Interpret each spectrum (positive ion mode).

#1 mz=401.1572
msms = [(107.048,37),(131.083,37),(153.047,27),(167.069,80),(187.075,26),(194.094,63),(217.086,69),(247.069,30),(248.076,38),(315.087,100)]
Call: Composition C22H25O7+; not identified further. This scan alone may not settle the call. Observed at 12.0 min.

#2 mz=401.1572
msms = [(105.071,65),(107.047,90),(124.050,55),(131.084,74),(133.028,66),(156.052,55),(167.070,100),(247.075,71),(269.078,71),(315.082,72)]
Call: Composition C22H25O7+; not identified further. This scan alone may not settle the call. Much of the strong signal is not assigned to this ion. Observed at 12.0 min.

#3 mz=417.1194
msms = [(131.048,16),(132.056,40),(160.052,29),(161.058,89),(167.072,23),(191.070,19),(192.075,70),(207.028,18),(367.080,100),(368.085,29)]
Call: [M+H]+ of C21H20O9; a weak lead is Cleomiscosin C, COc1cc(C2Oc3c(OC)cc4ccc(=O)oc4c3OC2CO)cc(OC)c1O or something close to it. This scan alone may not settle the call. Observed at 12.0 min.
Possible structures for C21H20O9 [M+H]+ (probability): Cleomiscosin C, COc1cc(C2Oc3c(OC)cc4ccc(=O)oc4c3OC2CO)cc(OC)c1O (0.39); Clemiscosin D, COc1cc(C2Oc3c(c(OC)cc4ccc(=O)oc34)OC2CO)cc(OC)c1O (0.18); COc1cc2ccc(=O)oc2c2c1OC(CO)C(c1ccc(O)c(OC)c1OC)O2 (0.03); not listed (0.40)
Peak formulas, by exact mass: 131.048 C9H7O+; 132.056 C9H8O+•; 160.052 C10H8O2+•; 161.058 C10H9O2+; 191.070 C11H11O3+; 207.028 C10H7O5+; 367.080 C20H15O7+ (CH6O2 lost)

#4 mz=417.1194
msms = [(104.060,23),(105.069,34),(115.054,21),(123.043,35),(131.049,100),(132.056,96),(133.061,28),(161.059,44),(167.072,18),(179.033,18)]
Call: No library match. Formula: undetermined. By mass alone: 115.054 C9H7+, 105.069 C8H9+. Observed at 12.0 min.

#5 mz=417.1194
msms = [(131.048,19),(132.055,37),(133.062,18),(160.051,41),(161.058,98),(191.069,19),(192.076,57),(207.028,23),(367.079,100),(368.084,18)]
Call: [M+H]+ of C21H20O9; a weak lead is Cleomiscosin C, COc1cc(C2Oc3c(OC)cc4ccc(=O)oc4c3OC2CO)cc(OC)c1O or something close to it. Observed at 12.0 min.
Possible structures for C21H20O9 [M+H]+ (probability): Cleomiscosin C, COc1cc(C2Oc3c(OC)cc4ccc(=O)oc4c3OC2CO)cc(OC)c1O (0.36); Clemiscosin D, COc1cc(C2Oc3c(c(OC)cc4ccc(=O)oc34)OC2CO)cc(OC)c1O (0.20); COc1cc2ccc(=O)oc2c2c1OC(CO)C(c1ccc(O)c(OC)c1OC)O2 (0.03); not listed (0.41)
Peak formulas, by exact mass: 131.048 C9H7O+; 160.051 C10H8O2+•; 161.058 C10H9O2+; 191.069 C11H11O3+; 192.076 C11H12O3+•; 207.028 C10H7O5+; 367.079 C20H15O7+ (CH6O2 lost)

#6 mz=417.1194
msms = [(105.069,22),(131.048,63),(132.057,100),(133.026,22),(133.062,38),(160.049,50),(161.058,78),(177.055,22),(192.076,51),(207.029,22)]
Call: [M+H]+ of C21H20O9; a weak lead is Cleomiscosin C, COc1cc(C2Oc3c(OC)cc4ccc(=O)oc4c3OC2CO)cc(OC)c1O or something close to it. Observed at 12.1 min.
Possible structures for C21H20O9 [M+H]+ (probability): Cleomiscosin C, COc1cc(C2Oc3c(OC)cc4ccc(=O)oc4c3OC2CO)cc(OC)c1O (0.36); Clemiscosin D, COc1cc(C2Oc3c(c(OC)cc4ccc(=O)oc34)OC2CO)cc(OC)c1O (0.20); COc1cc2ccc(=O)oc2c2c1OC(CO)C(c1ccc(O)c(OC)c1OC)O2 (0.03); not listed (0.41)
Peak formulas, by exact mass: 105.069 C8H9+; 131.048 C9H7O+; 132.057 C9H8O+•; 192.076 C11H12O3+•; 207.029 C10H7O5+

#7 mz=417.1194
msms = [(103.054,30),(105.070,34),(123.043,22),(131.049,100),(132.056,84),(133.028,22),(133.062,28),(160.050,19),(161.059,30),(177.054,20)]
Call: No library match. Formula: undetermined. By mass alone: 105.070 C8H9+, 103.054 C8H7+. Observed at 12.1 min.

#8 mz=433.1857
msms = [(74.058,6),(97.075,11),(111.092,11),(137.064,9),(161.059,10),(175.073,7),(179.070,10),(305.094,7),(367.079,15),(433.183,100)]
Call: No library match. Formula: undetermined. By mass alone: 111.092 C6H11N2+. Observed at 12.1 min.

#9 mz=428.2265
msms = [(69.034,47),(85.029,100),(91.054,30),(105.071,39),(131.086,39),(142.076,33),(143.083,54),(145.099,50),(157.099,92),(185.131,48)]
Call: Composition C21H34NO8+; not identified further. Another ion of the same compound would help confirm this. Observed at 12.1 min.

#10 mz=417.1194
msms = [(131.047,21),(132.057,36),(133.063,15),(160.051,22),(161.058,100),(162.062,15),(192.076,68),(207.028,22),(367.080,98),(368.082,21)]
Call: [M+H]+ of C21H20O9; a weak lead is Cleomiscosin C, COc1cc(C2Oc3c(OC)cc4ccc(=O)oc4c3OC2CO)cc(OC)c1O or something close to it. Observed at 12.1 min.
Possible structures for C21H20O9 [M+H]+ (probability): Cleomiscosin C, COc1cc(C2Oc3c(OC)cc4ccc(=O)oc4c3OC2CO)cc(OC)c1O (0.37); Clemiscosin D, COc1cc(C2Oc3c(c(OC)cc4ccc(=O)oc34)OC2CO)cc(OC)c1O (0.20); COc1cc2ccc(=O)oc2c2c1OC(CO)C(c1ccc(O)c(OC)c1OC)O2 (0.03); not listed (0.40)
Peak formulas, by exact mass: 131.047 C9H7O+; 132.057 C9H8O+•; 133.063 C9H9O+; 160.051 C10H8O2+•; 161.058 C10H9O2+; 192.076 C11H12O3+•; 207.028 C10H7O5+; 367.080 C20H15O7+ (CH6O2 lost)

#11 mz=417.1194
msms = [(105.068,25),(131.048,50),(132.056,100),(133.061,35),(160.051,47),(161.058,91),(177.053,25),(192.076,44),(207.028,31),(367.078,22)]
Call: [M+H]+ of C21H20O9; a weak lead is Cleomiscosin C, COc1cc(C2Oc3c(OC)cc4ccc(=O)oc4c3OC2CO)cc(OC)c1O or something close to it. Observed at 12.1 min.
Possible structures for C21H20O9 [M+H]+ (probability): Cleomiscosin C, COc1cc(C2Oc3c(OC)cc4ccc(=O)oc4c3OC2CO)cc(OC)c1O (0.37); Clemiscosin D, COc1cc(C2Oc3c(c(OC)cc4ccc(=O)oc34)OC2CO)cc(OC)c1O (0.20); COc1cc2ccc(=O)oc2c2c1OC(CO)C(c1ccc(O)c(OC)c1OC)O2 (0.03); not listed (0.40)
Peak formulas, by exact mass: 105.068 C8H9+; 131.048 C9H7O+; 132.056 C9H8O+•; 160.051 C10H8O2+•; 161.058 C10H9O2+; 177.053 C10H9O3+; 192.076 C11H12O3+•; 207.028 C10H7O5+; 367.078 C20H15O7+ (CH6O2 lost)

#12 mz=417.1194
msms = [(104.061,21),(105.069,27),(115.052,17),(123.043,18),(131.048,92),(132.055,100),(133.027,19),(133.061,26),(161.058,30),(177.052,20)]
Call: [M+H]+ of C21H20O9; a weak lead is Cleomiscosin C, COc1cc(C2Oc3c(OC)cc4ccc(=O)oc4c3OC2CO)cc(OC)c1O or something close to it. Observed at 12.2 min.
Possible structures for C21H20O9 [M+H]+ (probability): Cleomiscosin C, COc1cc(C2Oc3c(OC)cc4ccc(=O)oc4c3OC2CO)cc(OC)c1O (0.36); Clemiscosin D, COc1cc(C2Oc3c(c(OC)cc4ccc(=O)oc34)OC2CO)cc(OC)c1O (0.20); COc1cc2ccc(=O)oc2c2c1OC(CO)C(c1ccc(O)c(OC)c1OC)O2 (0.03); not listed (0.41)
Peak formulas, by exact mass: 104.061 C8H8+•; 105.069 C8H9+; 123.043 C7H7O2+; 131.048 C9H7O+; 132.055 C9H8O+•; 133.027 C8H5O2+; 161.058 C10H9O2+; 177.052 C10H9O3+

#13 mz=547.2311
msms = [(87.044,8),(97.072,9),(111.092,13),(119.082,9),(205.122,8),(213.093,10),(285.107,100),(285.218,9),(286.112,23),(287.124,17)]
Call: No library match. Formula: undetermined. By mass alone: 111.092 C6H11N2+, 87.044 C4H7O2+. Observed at 12.2 min.

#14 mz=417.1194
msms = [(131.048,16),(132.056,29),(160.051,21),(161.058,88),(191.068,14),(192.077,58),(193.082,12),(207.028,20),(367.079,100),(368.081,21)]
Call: [M+H]+ of C21H20O9; a weak lead is Cleomiscosin C, COc1cc(C2Oc3c(OC)cc4ccc(=O)oc4c3OC2CO)cc(OC)c1O or something close to it. Likely class: Coumarinolignans. This scan alone may not settle the call. Observed at 12.2 min.
Possible structures for C21H20O9 [M+H]+ (probability): Cleomiscosin C, COc1cc(C2Oc3c(OC)cc4ccc(=O)oc4c3OC2CO)cc(OC)c1O (0.39); Clemiscosin D, COc1cc(C2Oc3c(c(OC)cc4ccc(=O)oc34)OC2CO)cc(OC)c1O (0.18); COc1cc2ccc(=O)oc2c2c1OC(CO)C(c1ccc(O)c(OC)c1OC)O2 (0.03); not listed (0.40)
Peak formulas, by exact mass: 131.048 C9H7O+; 132.056 C9H8O+•; 160.051 C10H8O2+•; 161.058 C10H9O2+; 191.068 C11H11O3+; 192.077 C11H12O3+•; 207.028 C10H7O5+; 367.079 C20H15O7+ (CH6O2 lost)

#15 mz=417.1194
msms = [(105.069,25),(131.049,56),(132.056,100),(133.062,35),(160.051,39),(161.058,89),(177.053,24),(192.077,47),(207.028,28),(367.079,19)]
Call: [M+H]+ of C21H20O9; a weak lead is Cleomiscosin C, COc1cc(C2Oc3c(OC)cc4ccc(=O)oc4c3OC2CO)cc(OC)c1O or something close to it. Observed at 12.2 min.
Possible structures for C21H20O9 [M+H]+ (probability): Cleomiscosin C, COc1cc(C2Oc3c(OC)cc4ccc(=O)oc4c3OC2CO)cc(OC)c1O (0.37); Clemiscosin D, COc1cc(C2Oc3c(c(OC)cc4ccc(=O)oc34)OC2CO)cc(OC)c1O (0.20); COc1cc2ccc(=O)oc2c2c1OC(CO)C(c1ccc(O)c(OC)c1OC)O2 (0.03); not listed (0.40)
Peak formulas, by exact mass: 105.069 C8H9+; 131.049 C9H7O+; 132.056 C9H8O+•; 160.051 C10H8O2+•; 161.058 C10H9O2+; 177.053 C10H9O3+; 192.077 C11H12O3+•; 207.028 C10H7O5+; 367.079 C20H15O7+ (CH6O2 lost)

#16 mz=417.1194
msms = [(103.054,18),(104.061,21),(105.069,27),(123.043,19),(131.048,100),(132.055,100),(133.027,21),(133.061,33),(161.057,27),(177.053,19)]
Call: [M+H]+ of C21H20O9; a weak lead is Cleomiscosin C, COc1cc(C2Oc3c(OC)cc4ccc(=O)oc4c3OC2CO)cc(OC)c1O or something close to it. Observed at 12.2 min.
Possible structures for C21H20O9 [M+H]+ (probability): Cleomiscosin C, COc1cc(C2Oc3c(OC)cc4ccc(=O)oc4c3OC2CO)cc(OC)c1O (0.36); Clemiscosin D, COc1cc(C2Oc3c(c(OC)cc4ccc(=O)oc34)OC2CO)cc(OC)c1O (0.20); COc1cc2ccc(=O)oc2c2c1OC(CO)C(c1ccc(O)c(OC)c1OC)O2 (0.03); not listed (0.41)
Peak formulas, by exact mass: 103.054 C8H7+; 104.061 C8H8+•; 105.069 C8H9+; 123.043 C7H7O2+; 131.048 C9H7O+; 132.055 C9H8O+•; 133.027 C8H5O2+; 177.053 C10H9O3+

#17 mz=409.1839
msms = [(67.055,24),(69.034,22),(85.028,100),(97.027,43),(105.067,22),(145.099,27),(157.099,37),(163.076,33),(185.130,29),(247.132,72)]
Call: Likely formula C21H28O8 ([M+H]+, ion C21H29O8+). This scan alone may not settle the call. Observed at 12.2 min.
Peak formulas, by exact mass: 67.055 C5H7+; 69.034 C4H5O+; 85.028 C4H5O2+; 97.027 C5H5O2+; 157.099 C12H13+; 247.132 C15H19O3+ (C6H10O5 lost)

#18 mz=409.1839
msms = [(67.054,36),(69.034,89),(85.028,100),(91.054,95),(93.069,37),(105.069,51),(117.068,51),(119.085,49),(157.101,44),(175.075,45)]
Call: Likely formula C21H28O8 ([M+H]+, ion C21H29O8+). Observed at 12.2 min.
Peak formulas, by exact mass: 67.054 C5H7+; 69.034 C4H5O+; 85.028 C4H5O2+; 91.054 C7H7+; 93.069 C7H9+; 105.069 C8H9+; 119.085 C9H11+; 157.101 C12H13+; 175.075 C11H11O2+

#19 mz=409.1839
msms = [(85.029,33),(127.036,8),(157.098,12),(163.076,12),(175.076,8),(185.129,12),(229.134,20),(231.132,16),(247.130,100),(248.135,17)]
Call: Likely formula C21H28O8 ([M+H]+, ion C21H29O8+). This scan alone may not settle the call. Observed at 12.2 min.
Peak formulas, by exact mass: 85.029 C4H5O2+; 247.130 C15H19O3+ (C6H10O5 lost)

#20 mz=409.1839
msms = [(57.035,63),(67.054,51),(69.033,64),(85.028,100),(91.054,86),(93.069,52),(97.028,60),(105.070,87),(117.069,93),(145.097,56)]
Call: Likely formula C21H28O8 ([M+H]+, ion C21H29O8+). Observed at 12.3 min.
Peak formulas, by exact mass: 67.054 C5H7+; 69.033 C4H5O+; 85.028 C4H5O2+; 91.054 C7H7+; 93.069 C7H9+; 97.028 C5H5O2+; 105.070 C8H9+; 117.069 C9H9+

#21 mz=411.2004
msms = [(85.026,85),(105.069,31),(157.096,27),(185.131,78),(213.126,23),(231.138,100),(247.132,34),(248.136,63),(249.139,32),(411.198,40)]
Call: Best ion formula, uncertain: C21H31O8+. Much of the strong signal is not assigned to this ion. Observed at 12.3 min.

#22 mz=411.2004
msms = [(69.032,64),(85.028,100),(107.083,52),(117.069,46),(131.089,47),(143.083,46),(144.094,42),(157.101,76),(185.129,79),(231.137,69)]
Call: Likely formula C21H30O8 ([M+H]+, ion C21H31O8+). Much of the strong signal is not assigned to this ion. Observed at 12.3 min.

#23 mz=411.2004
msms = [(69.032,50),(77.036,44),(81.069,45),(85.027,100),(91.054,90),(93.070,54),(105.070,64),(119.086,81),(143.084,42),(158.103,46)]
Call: Likely formula C21H30O8 ([M+H]+, ion C21H31O8+). Observed at 12.3 min.

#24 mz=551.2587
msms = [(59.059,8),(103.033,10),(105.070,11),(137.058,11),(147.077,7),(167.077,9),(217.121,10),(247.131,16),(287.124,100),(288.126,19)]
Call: Best ion formula, uncertain: C30H40NaO8+. Observed at 12.3 min.
Peak formulas, by exact mass: 105.070 C8H9+; 137.058 C8H9O2+; 147.077 C8H12NaO+; 217.121 C14H17O2+

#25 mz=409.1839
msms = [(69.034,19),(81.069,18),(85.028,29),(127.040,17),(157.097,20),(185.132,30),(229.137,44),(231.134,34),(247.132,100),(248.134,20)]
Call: Likely formula C21H28O8 ([M+H]+, ion C21H29O8+). This scan alone may not settle the call. Observed at 12.3 min.
Peak formulas, by exact mass: 69.034 C4H5O+; 81.069 C6H9+; 85.028 C4H5O2+; 127.040 C6H7O3+; 185.132 C14H17+; 247.132 C15H19O3+ (C6H10O5 lost)

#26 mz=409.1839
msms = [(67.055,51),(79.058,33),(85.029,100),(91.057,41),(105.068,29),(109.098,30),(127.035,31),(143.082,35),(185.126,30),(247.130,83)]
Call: Best ion formula, uncertain: C21H29O8+. Much of the strong signal is not assigned to this ion. Observed at 12.3 min.

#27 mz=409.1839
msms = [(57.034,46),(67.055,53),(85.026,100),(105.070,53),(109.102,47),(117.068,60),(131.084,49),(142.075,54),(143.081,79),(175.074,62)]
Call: Best ion formula, uncertain: C21H29O8+. Observed at 12.3 min.

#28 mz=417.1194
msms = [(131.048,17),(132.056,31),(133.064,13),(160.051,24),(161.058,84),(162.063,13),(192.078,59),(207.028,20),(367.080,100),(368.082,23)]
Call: [M+H]+ of C21H20O9; a weak lead is Cleomiscosin C, COc1cc(C2Oc3c(OC)cc4ccc(=O)oc4c3OC2CO)cc(OC)c1O or something close to it. Observed at 12.3 min.
Possible structures for C21H20O9 [M+H]+ (probability): Cleomiscosin C, COc1cc(C2Oc3c(OC)cc4ccc(=O)oc4c3OC2CO)cc(OC)c1O (0.37); Clemiscosin D, COc1cc(C2Oc3c(c(OC)cc4ccc(=O)oc34)OC2CO)cc(OC)c1O (0.20); COc1cc2ccc(=O)oc2c2c1OC(CO)C(c1ccc(O)c(OC)c1OC)O2 (0.03); not listed (0.40)
Peak formulas, by exact mass: 131.048 C9H7O+; 132.056 C9H8O+•; 133.064 C9H9O+; 160.051 C10H8O2+•; 161.058 C10H9O2+; 192.078 C11H12O3+•; 207.028 C10H7O5+; 367.080 C20H15O7+ (CH6O2 lost)

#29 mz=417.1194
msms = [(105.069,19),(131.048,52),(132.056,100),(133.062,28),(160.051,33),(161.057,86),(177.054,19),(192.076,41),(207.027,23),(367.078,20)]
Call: [M+H]+ of C21H20O9; a weak lead is Cleomiscosin C, COc1cc(C2Oc3c(OC)cc4ccc(=O)oc4c3OC2CO)cc(OC)c1O or something close to it. Observed at 12.3 min.
Possible structures for C21H20O9 [M+H]+ (probability): Cleomiscosin C, COc1cc(C2Oc3c(OC)cc4ccc(=O)oc4c3OC2CO)cc(OC)c1O (0.37); Clemiscosin D, COc1cc(C2Oc3c(c(OC)cc4ccc(=O)oc34)OC2CO)cc(OC)c1O (0.20); COc1cc2ccc(=O)oc2c2c1OC(CO)C(c1ccc(O)c(OC)c1OC)O2 (0.03); not listed (0.40)
Peak formulas, by exact mass: 105.069 C8H9+; 131.048 C9H7O+; 132.056 C9H8O+•; 160.051 C10H8O2+•; 177.054 C10H9O3+; 192.076 C11H12O3+•; 207.027 C10H7O5+; 367.078 C20H15O7+ (CH6O2 lost)

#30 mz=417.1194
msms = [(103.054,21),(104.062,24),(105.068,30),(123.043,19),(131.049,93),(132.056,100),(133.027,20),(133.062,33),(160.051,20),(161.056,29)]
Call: [M+H]+ of C21H20O9; a weak lead is Cleomiscosin C, COc1cc(C2Oc3c(OC)cc4ccc(=O)oc4c3OC2CO)cc(OC)c1O or something close to it. Likely class: Coumarinolignans. Observed at 12.3 min.
Possible structures for C21H20O9 [M+H]+ (probability): Cleomiscosin C, COc1cc(C2Oc3c(OC)cc4ccc(=O)oc4c3OC2CO)cc(OC)c1O (0.36); Clemiscosin D, COc1cc(C2Oc3c(c(OC)cc4ccc(=O)oc34)OC2CO)cc(OC)c1O (0.20); COc1cc2ccc(=O)oc2c2c1OC(CO)C(c1ccc(O)c(OC)c1OC)O2 (0.03); not listed (0.41)
Peak formulas, by exact mass: 103.054 C8H7+; 104.062 C8H8+•; 105.068 C8H9+; 123.043 C7H7O2+; 131.049 C9H7O+; 132.056 C9H8O+•; 133.027 C8H5O2+; 160.051 C10H8O2+•

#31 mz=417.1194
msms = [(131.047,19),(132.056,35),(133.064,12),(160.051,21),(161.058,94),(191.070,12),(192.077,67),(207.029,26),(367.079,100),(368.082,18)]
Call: [M+H]+ of C21H20O9; a weak lead is Cleomiscosin C, COc1cc(C2Oc3c(OC)cc4ccc(=O)oc4c3OC2CO)cc(OC)c1O or something close to it. Observed at 12.4 min.
Possible structures for C21H20O9 [M+H]+ (probability): Cleomiscosin C, COc1cc(C2Oc3c(OC)cc4ccc(=O)oc4c3OC2CO)cc(OC)c1O (0.37); Clemiscosin D, COc1cc(C2Oc3c(c(OC)cc4ccc(=O)oc34)OC2CO)cc(OC)c1O (0.20); COc1cc2ccc(=O)oc2c2c1OC(CO)C(c1ccc(O)c(OC)c1OC)O2 (0.03); not listed (0.40)
Peak formulas, by exact mass: 131.047 C9H7O+; 132.056 C9H8O+•; 133.064 C9H9O+; 160.051 C10H8O2+•; 161.058 C10H9O2+; 191.070 C11H11O3+; 192.077 C11H12O3+•; 207.029 C10H7O5+; 367.079 C20H15O7+ (CH6O2 lost)

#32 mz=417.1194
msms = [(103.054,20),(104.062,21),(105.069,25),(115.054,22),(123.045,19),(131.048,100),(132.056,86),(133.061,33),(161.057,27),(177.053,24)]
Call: [M+H]+ of C21H20O9; a weak lead is Cleomiscosin C, COc1cc(C2Oc3c(OC)cc4ccc(=O)oc4c3OC2CO)cc(OC)c1O or something close to it. Observed at 12.4 min.
Possible structures for C21H20O9 [M+H]+ (probability): Cleomiscosin C, COc1cc(C2Oc3c(OC)cc4ccc(=O)oc4c3OC2CO)cc(OC)c1O (0.36); Clemiscosin D, COc1cc(C2Oc3c(c(OC)cc4ccc(=O)oc34)OC2CO)cc(OC)c1O (0.20); COc1cc2ccc(=O)oc2c2c1OC(CO)C(c1ccc(O)c(OC)c1OC)O2 (0.03); not listed (0.41)
Peak formulas, by exact mass: 103.054 C8H7+; 104.062 C8H8+•; 105.069 C8H9+; 115.054 C9H7+; 123.045 C7H7O2+; 131.048 C9H7O+; 132.056 C9H8O+•; 177.053 C10H9O3+

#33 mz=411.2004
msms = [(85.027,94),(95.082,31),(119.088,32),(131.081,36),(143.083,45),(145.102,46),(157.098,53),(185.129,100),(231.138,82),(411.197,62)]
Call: Likely formula C21H30O8 ([M+H]+, ion C21H31O8+). Much of the strong signal is not assigned to this ion. Observed at 12.4 min.

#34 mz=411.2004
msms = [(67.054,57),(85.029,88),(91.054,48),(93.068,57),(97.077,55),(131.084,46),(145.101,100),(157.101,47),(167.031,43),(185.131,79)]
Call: Likely formula C21H30O8 ([M+H]+, ion C21H31O8+). Much of the strong signal is not assigned to this ion. Observed at 12.4 min.

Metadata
Organism: Sarcandra hainanensis
Acquired on: 6520B Q-TOF LC/MS
Preparation in this study: Plant extract analysed by UPLC-MS/MS on an Agilent 6520B Q-TOF in positive mode, with separate acquisitions for precursor ranges 200-400, 400-600 and 600-1000.
Run details: material: plant extract
Title: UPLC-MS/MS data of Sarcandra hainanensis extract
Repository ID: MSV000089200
